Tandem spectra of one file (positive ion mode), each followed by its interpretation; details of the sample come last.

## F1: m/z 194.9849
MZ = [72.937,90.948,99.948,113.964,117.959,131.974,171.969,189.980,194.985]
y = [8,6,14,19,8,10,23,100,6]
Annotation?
Likely inorganic or metal-containing ion. Elutes at 216 s.

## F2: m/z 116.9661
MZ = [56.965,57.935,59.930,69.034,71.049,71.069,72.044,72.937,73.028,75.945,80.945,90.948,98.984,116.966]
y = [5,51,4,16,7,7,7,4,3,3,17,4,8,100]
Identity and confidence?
Likely inorganic or metal-containing ion. Elutes at 217 s.

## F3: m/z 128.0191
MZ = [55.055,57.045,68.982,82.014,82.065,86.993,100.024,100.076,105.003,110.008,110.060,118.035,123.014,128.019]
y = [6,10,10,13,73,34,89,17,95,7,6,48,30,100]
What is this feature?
Likely magnesium adduct ion: MgC3H6NO3+. Elutes at 217 s.

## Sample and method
Organism or sample type: Homo sapiens
Sample: material: plasma; method: LC-MS/MS positive, data-dependent MS2 setting IE0
Dataset: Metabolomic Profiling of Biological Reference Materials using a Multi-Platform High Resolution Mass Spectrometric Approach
